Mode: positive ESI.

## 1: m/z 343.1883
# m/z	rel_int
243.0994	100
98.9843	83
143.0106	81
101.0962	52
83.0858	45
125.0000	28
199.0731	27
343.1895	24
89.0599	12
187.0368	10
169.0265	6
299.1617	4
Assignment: Tentatively bis(2-butoxyethyl) 2-hydroxyethyl phosphate, CCCCOCCOP(=O)(OCCO)OCCOCCCC (C14H31O7P, [M+H]+). Class: Organic phosphoric acids and derivatives. (p = 0.63). tR 491 s.
Ranked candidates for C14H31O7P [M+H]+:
- bis(2-butoxyethyl) 2-hydroxyethyl phosphate, CCCCOCCOP(=O)(OCCO)OCCOCCCC: 0.63
- CCCCOCCOCCOP(=O)(O)OCCOCCCC (in silico): 0.05
- not listed: 0.32
Peak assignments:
- 343.1895 = C14H32O7P+ (precursor)
- 299.1617 = C12H28O6P+ (loss of C2H4O)
- 243.0994 = C8H20O6P+
- 199.0731 = C6H16O5P+
- 187.0368 = C4H12O6P+
- 169.0265 = C4H10O5P+
- 143.0106 = C2H8O5P+
- 125.0000 = C2H6O4P+
- 101.0962 = C6H13O+
- 98.9843 = H4O4P+
- 89.0599 = C4H9O2+
- 83.0858 = C6H11+

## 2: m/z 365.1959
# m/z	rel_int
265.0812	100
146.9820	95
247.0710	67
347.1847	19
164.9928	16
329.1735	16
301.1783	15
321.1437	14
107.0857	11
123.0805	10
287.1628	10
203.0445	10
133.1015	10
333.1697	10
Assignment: Ion formula C20H29O6+; adduct and structure open. A better scan would help confirm this. tR 492 s.

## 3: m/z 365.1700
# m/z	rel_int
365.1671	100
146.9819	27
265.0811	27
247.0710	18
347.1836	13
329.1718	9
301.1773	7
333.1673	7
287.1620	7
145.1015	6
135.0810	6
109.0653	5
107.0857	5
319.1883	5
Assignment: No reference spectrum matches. Candidate ion formulas, none certain: C14H31NaO7P+ (77% of fragment height). Small ions: 145.1015 C11H13+, 135.0810 C9H11O+, 109.0653 C7H9O+, 107.0857 C8H11+. tR 493 s.

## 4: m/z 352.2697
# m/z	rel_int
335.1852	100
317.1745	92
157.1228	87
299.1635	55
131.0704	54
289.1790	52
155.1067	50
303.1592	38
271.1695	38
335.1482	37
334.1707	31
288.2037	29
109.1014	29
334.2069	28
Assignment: Tentative composition C17H38NO6+. The call may need more than this one scan. Much of the strong signal is not assigned to this ion. tR 493 s.

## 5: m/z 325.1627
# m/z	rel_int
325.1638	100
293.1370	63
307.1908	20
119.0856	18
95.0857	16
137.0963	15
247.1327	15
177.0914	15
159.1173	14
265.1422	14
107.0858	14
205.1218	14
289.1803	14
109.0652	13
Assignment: Tentative composition C15H26NaO6+. (p = 0.58). tR 499 s.
Ranked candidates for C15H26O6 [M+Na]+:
- 4-methoxycarbonyl-2,4-dimethylundecanedioic acid, COC(=O)C(C)(CCCCCCC(=O)O)CC(C)C(=O)O: 0.19
- not listed: 0.81
Peak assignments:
- 325.1638 = C15H26NaO6+ (precursor)
- 293.1370 = C14H22NaO5+ (loss of CH4O)
- 265.1422 = C13H22NaO4+ (loss of C2H4O2)
- 247.1327 = C15H19O3+ (loss of H7NaO3)
- 205.1218 = C13H17O2+
- 177.0914 = C11H13O2+
- 159.1173 = C12H15+
- 137.0963 = C9H13O+
- 119.0856 = C9H11+
- 109.0652 = C7H9O+
- 107.0858 = C8H11+
- 95.0857 = C7H11+

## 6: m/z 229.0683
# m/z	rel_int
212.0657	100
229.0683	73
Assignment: Ion C14H13OS+, likely [M+H]+ of C14H12OS; structure open. (p = 0.76). tR 503 s.
Ranked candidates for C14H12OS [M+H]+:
- 2,8-dimethyldibenzothiophene 5-oxide, Cc1ccc2c(c1)-c1cc(C)ccc1S2=O: 0.16
- 2-methyl-9H-thioxanthene 10-oxide, Cc1ccc2c(c1)Cc1ccccc1S2=O: 0.05
- 2-methylsulfinyl-9H-fluorene, CS(=O)c1ccc2c(c1)Cc1ccccc1-2: 0.03
- 3,7-dimethyldibenzothiophene 5-oxide, Cc1ccc2c(c1)S(=O)c1cc(C)ccc1-2: 0.03
- not listed: 0.73
Peak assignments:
- 229.0683 = C14H13OS+ (precursor)
- 212.0657 = C14H12S+•

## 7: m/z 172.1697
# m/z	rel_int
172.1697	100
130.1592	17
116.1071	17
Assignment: Ion C10H22NO+, likely [M+H]+ of C10H21NO; structure open. Class: Carboxylic acids and derivatives. (p = 0.99). tR 504 s.
Ranked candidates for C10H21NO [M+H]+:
- N,N-Dibutylacetamide, CCCCN(CCCC)C(C)=O: 0.39
- not listed: 0.61
Peak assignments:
- 172.1697 = C10H22NO+ (precursor)
- 130.1592 = C8H20N+ (loss of C2H2O)
- 116.1071 = C6H14NO+ (loss of C4H8)

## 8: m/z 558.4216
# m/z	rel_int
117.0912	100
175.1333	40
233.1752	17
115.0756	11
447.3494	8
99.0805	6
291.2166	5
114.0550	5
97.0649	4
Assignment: Tentatively PPG (9), CC(O)COC(C)COC(C)COC(C)COC(C)COC(C)COC(C)COC(C)COC(C)CO (C27H56O10, [M+NH4]+). Class: Organooxygen compounds. (p = 0.66). tR 505 s.
Ranked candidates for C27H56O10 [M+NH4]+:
- PPG (9), CC(O)COC(C)COC(C)COC(C)COC(C)COC(C)COC(C)COC(C)COC(C)CO: 0.66
- not listed: 0.34
Peak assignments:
- 291.2166 = C15H31O5+
- 233.1752 = C12H25O4+
- 175.1333 = C9H19O3+
- 117.0912 = C6H13O2+
- 115.0756 = C6H11O2+
- 99.0805 = C6H11O+
- 97.0649 = C6H9O+

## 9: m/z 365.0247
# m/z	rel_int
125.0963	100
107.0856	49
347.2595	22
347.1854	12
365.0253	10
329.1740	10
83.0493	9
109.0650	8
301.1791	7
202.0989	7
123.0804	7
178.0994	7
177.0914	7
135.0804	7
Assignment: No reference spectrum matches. Candidate ion formulas, none certain: C14H14BrN4O3+ (76% of fragment height). Small ions: 135.0804 C9H11O+, 125.0963 C8H13O+, 123.0804 C8H11O+, 109.0650 C7H9O+, 107.0856 C8H11+, 83.0493 C5H7O+. tR 506 s.

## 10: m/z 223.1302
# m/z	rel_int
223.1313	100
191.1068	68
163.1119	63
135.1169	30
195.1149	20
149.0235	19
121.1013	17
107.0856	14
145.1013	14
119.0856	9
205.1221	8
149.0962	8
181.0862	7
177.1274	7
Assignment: Ion C11H20NaO3+, likely [M+Na]+ of C11H20O3; structure open. Another ion of the same compound would help confirm this. (p = 0.91). tR 509 s.
Peak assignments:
- 223.1313 = C11H20NaO3+ (precursor)
- 163.1119 = C11H15O+ (loss of H5NaO2)
- 149.0962 = C10H13O+ (loss of CH7NaO2)
- 145.1013 = C11H13+ (loss of H7NaO3)
- 135.1169 = C10H15+ (loss of CH5NaO3)
- 121.1013 = C9H13+
- 119.0856 = C9H11+
- 107.0856 = C8H11+

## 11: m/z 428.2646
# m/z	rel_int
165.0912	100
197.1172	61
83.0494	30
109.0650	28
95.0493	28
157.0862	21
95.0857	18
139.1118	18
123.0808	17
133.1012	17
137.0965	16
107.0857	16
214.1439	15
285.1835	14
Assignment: Ion C22H38NO7+, likely [M+H]+ of C22H37NO7; structure open. (p = 0.88). tR 510 s.
Peak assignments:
- 214.1439 = C11H20NO3+
- 197.1172 = C11H17O3+
- 165.0912 = C10H13O2+
- 157.0862 = C8H13O3+
- 139.1118 = C9H15O+
- 137.0965 = C9H13O+
- 133.1012 = C10H13+
- 123.0808 = C8H11O+
- 109.0650 = C7H9O+
- 107.0857 = C8H11+
- 95.0857 = C7H11+
- 95.0493 = C6H7O+
- 83.0494 = C5H7O+

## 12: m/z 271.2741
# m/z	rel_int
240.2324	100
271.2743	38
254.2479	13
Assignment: [M+H]+ of C16H34N2O; a weak lead is N-[3-(methylamino)propyl]dodecanamide, CCCCCCCCCCCC(=O)NCCCNC or something close to it. (p = 0.67). tR 512 s.
Ranked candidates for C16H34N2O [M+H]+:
- N-[3-(methylamino)propyl]dodecanamide, CCCCCCCCCCCC(=O)NCCCNC: 0.67
- not listed: 0.33
Peak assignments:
- 271.2743 = C16H35N2O+ (precursor)
- 254.2479 = C16H32NO+ (loss of NH3)
- 240.2324 = C15H30NO+ (loss of CH5N)

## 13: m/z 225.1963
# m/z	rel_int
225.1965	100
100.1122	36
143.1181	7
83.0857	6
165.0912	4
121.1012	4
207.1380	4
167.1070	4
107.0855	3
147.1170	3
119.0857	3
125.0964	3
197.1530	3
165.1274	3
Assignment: Likely Dicyclohexylurea, O=C(NC1CCCCC1)NC1CCCCC1 (C13H24N2O, [M+H]+). (p = 0.70). tR 513 s.
Ranked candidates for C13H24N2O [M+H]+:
- Dicyclohexylurea, O=C(NC1CCCCC1)NC1CCCCC1: 0.70
- not listed: 0.30
Peak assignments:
- 225.1965 = C13H25N2O+ (precursor)
- 165.1274 = C11H17O+ (loss of C2H8N2)
- 147.1170 = C11H15+ (loss of C2H10N2O)
- 143.1181 = C7H15N2O+ from *NC(=O)NC1CCCCC1
- 125.0964 = C8H13O+
- 121.1012 = C9H13+
- 119.0857 = C9H11+
- 107.0855 = C8H11+
- 100.1122 = C6H14N+ from *NC1CCCCC1
- 83.0857 = C6H11+ from *C1CCCCC1

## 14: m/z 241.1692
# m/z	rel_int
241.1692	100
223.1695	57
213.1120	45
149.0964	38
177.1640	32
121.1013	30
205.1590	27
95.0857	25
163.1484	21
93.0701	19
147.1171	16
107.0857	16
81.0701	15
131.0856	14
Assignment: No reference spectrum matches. No formula scored well. Small ions: 163.1484 C12H19+, 147.1171 C11H15+, 131.0856 C10H11+, 121.1013 C9H13+, 107.0857 C8H11+, 95.0857 C7H11+, 93.0701 C7H9+, 81.0701 C6H9+. tR 515 s.

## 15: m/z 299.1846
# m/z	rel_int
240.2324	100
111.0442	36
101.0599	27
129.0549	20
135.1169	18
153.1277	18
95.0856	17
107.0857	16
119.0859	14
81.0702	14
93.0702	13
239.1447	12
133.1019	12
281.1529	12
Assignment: Ion formula C16H27O5+; adduct and structure open. (p = 1.00). tR 516 s.
Peak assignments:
- 153.1277 = C10H17O+
- 135.1169 = C10H15+
- 133.1019 = C10H13+
- 129.0549 = C6H9O3+
- 119.0859 = C9H11+
- 111.0442 = C6H7O2+
- 107.0857 = C8H11+
- 101.0599 = C5H9O2+
- 95.0856 = C7H11+
- 93.0702 = C7H9+
- 81.0702 = C6H9+

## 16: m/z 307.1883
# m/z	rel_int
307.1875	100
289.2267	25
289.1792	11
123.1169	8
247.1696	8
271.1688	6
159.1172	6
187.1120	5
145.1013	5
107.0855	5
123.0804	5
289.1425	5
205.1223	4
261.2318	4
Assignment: Ion C16H28NaO4+, likely [M+Na]+ of C16H28O4; structure open. A better scan would help confirm this. (p = 0.80). tR 517 s.
Peak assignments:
- 307.1875 = C16H28NaO4+ (precursor)
- 247.1696 = C16H23O2+ (loss of H5NaO2)
- 205.1223 = C13H17O2+
- 187.1120 = C13H15O+
- 159.1172 = C12H15+
- 145.1013 = C11H13+
- 123.1169 = C9H15+
- 123.0804 = C8H11O+
- 107.0855 = C8H11+

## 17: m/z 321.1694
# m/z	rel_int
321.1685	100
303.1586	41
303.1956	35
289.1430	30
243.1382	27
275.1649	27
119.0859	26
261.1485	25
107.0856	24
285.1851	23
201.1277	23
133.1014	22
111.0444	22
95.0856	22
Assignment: Ion C18H25O5+, likely [M+H]+ of C18H24O5; structure open. (p = 0.85). tR 518 s.
Peak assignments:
- 321.1685 = C18H25O5+ (precursor)
- 303.1586 = C18H23O4+ (loss of H2O)
- 289.1430 = C17H21O4+ (loss of CH4O)
- 275.1649 = C17H23O3+ (loss of CH2O2)
- 261.1485 = C16H21O3+ (loss of C2H4O2)
- 243.1382 = C16H19O2+ (loss of C2H6O3)
- 201.1277 = C14H17O+
- 133.1014 = C10H13+
- 119.0859 = C9H11+
- 111.0444 = C6H7O2+
- 107.0856 = C8H11+
- 95.0856 = C7H11+

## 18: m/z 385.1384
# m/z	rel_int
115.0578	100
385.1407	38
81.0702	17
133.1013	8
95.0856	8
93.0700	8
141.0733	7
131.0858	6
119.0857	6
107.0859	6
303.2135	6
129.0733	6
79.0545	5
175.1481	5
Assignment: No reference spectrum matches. Candidate ion formulas, none certain: C23H26ClOS+ (92% of fragment height). Small ions: 133.1013 C10H13+, 131.0858 C10H11+, 119.0857 C9H11+, 107.0859 C8H11+, 95.0856 C7H11+, 93.0700 C7H9+, 81.0702 C6H9+, 79.0545 C6H7+. tR 519 s.

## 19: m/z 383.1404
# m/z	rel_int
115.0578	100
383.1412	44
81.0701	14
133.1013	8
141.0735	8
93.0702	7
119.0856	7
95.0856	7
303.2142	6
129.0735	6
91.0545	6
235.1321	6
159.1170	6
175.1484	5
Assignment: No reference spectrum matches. No formula scored well. Small ions: 159.1170 C12H15+, 133.1013 C10H13+, 119.0856 C9H11+, 95.0856 C7H11+, 93.0702 C7H9+, 91.0545 C7H7+, 81.0701 C6H9+. tR 519 s.

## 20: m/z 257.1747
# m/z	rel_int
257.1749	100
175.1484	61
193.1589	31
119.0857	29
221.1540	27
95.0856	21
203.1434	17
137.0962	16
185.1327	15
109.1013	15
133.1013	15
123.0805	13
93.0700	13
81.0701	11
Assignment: A weak lead: FA 14:2;O2, C14H24O4, [M+H]+. (p = 0.66). tR 519 s.
Peak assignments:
- 257.1749 = C14H25O4+ (precursor)
- 221.1540 = C14H21O2+ (loss of 2 H2O)
- 203.1434 = C14H19O+ (loss of 3 H2O)
- 193.1589 = C13H21O+ (loss of CH2O2 + H2O)
- 185.1327 = C14H17+ (loss of H8O4)
- 175.1484 = C13H19+ (loss of CH6O4)
- 137.0962 = C9H13O+
- 133.1013 = C10H13+
- 123.0805 = C8H11O+
- 119.0857 = C9H11+
- 109.1013 = C8H13+
- 95.0856 = C7H11+
- 93.0700 = C7H9+
- 81.0701 = C6H9+

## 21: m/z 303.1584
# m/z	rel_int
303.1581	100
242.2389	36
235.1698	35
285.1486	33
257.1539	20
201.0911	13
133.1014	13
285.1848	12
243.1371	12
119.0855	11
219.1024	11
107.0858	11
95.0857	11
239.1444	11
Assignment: Ion formula C18H23O4+; adduct and structure open. (p = 0.96). tR 524 s.
Peak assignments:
- 303.1581 = C18H23O4+ (precursor)
- 285.1486 = C18H21O3+ (loss of H2O)
- 257.1539 = C17H21O2+ (loss of CH2O2)
- 219.1024 = C13H15O3+ (loss of C5H8O)
- 201.0911 = C13H13O2+
- 133.1014 = C10H13+
- 119.0855 = C9H11+
- 107.0858 = C8H11+
- 95.0857 = C7H11+

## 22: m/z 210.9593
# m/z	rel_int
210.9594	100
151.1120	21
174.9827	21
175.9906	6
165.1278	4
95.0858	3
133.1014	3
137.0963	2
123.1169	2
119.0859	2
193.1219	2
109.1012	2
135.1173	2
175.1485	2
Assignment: Ion C6H6Cl3N2+, likely [M+H]+ of C6H5Cl3N2; structure open. tR 524 s.

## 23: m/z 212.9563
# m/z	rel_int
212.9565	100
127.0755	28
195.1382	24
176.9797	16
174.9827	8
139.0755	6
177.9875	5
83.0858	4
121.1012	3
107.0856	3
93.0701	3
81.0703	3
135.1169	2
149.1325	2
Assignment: Ion formula C6H6Cl3N2+; adduct and structure open. What was isolated is the M+2 isotope of that ion. tR 525 s.

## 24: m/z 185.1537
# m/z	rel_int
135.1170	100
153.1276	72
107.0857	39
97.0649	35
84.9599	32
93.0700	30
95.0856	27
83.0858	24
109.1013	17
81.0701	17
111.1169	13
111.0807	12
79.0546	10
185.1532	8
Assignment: Ion C11H21O2+, likely [M+H]+ of C11H20O2; structure open. (p = 0.93). tR 525 s.
Peak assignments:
- 185.1532 = C11H21O2+ (precursor)
- 153.1276 = C10H17O+ (loss of CH4O)
- 135.1170 = C10H15+ (loss of CH6O2)
- 111.1169 = C8H15+ (loss of C3H6O2)
- 111.0807 = C7H11O+ (loss of C4H10O)
- 109.1013 = C8H13+ (loss of C3H8O2)
- 107.0857 = C8H11+ (loss of C3H10O2)
- 97.0649 = C6H9O+ (loss of C5H12O)
- 95.0856 = C7H11+ (loss of C4H10O2)
- 93.0700 = C7H9+ (loss of C4H12O2)
- 83.0858 = C6H11+
- 81.0701 = C6H9+
- 79.0546 = C6H7+

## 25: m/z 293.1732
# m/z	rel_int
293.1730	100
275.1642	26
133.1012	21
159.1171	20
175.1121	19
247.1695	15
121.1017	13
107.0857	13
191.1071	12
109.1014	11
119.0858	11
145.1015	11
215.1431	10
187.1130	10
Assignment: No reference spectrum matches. No formula scored well. Small ions: 159.1171 C12H15+, 145.1015 C11H13+, 133.1012 C10H13+, 121.1017 C9H13+, 119.0858 C9H11+, 109.1014 C8H13+, 107.0857 C8H11+. tR 525 s.

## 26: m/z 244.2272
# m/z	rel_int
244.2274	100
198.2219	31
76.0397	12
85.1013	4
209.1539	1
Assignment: [M+H]+ of C14H29NO2; a weak lead is 2-(dodecylamino)acetic acid, CCCCCCCCCCCCNCC(=O)O or something close to it. Class: Carboxylic acids and derivatives. (p = 0.63). tR 527 s.
Ranked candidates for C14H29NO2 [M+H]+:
- 2-(dodecylamino)acetic acid, CCCCCCCCCCCCNCC(=O)O: 0.63
- not listed: 0.37
Peak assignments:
- 244.2274 = C14H30NO2+ (precursor)
- 198.2219 = C13H28N+ (loss of CH2O2)
- 85.1013 = C6H13+
- 76.0397 = C2H6NO2+

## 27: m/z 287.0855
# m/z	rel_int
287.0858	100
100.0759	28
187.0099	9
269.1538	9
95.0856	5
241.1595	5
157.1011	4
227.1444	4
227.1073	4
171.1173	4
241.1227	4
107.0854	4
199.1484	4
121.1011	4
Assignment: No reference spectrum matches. No formula scored well. Small ions: 171.1173 C13H15+, 157.1011 C12H13+, 121.1011 C9H13+, 107.0854 C8H11+, 100.0759 C5H10NO+, 95.0856 C7H11+. tR 528 s.

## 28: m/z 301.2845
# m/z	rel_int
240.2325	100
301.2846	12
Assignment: Ion C17H37N2O2+, likely [M+H]+ of C17H36N2O2; structure open. (p = 0.85). tR 528 s.
Ranked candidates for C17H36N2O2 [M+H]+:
- lauramidopropyl dimethylamine oxide, CCCCCCCCCCCC(=O)NCCC[N+](C)(C)[O-]: 0.49
- not listed: 0.51
Peak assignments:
- 301.2846 = C17H37N2O2+ (precursor)
- 240.2325 = C15H30NO+ (loss of C2H7NO)

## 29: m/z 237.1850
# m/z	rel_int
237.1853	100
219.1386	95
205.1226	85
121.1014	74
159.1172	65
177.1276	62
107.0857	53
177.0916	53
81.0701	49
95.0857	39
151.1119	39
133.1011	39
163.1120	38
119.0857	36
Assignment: Ion C15H25O2+, likely [M+H]+ of C15H24O2; structure open. (p = 0.93). tR 529 s.
Peak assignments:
- 237.1853 = C15H25O2+ (precursor)
- 177.1276 = C12H17O+ (loss of C3H8O)
- 163.1120 = C11H15O+ (loss of C4H10O)
- 159.1172 = C12H15+ (loss of C3H10O2)
- 151.1119 = C10H15O+ (loss of C5H10O)
- 133.1011 = C10H13+
- 121.1014 = C9H13+
- 119.0857 = C9H11+
- 107.0857 = C8H11+
- 95.0857 = C7H11+
- 81.0701 = C6H9+

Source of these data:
Source given for the study: environmental samples
Instrument: Q-Exactive
Preparation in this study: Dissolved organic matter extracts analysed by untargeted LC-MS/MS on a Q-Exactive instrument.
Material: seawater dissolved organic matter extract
Method: Q-Exactive LC-MS/MS
Dataset: DOM Scripps Pier - 02162016
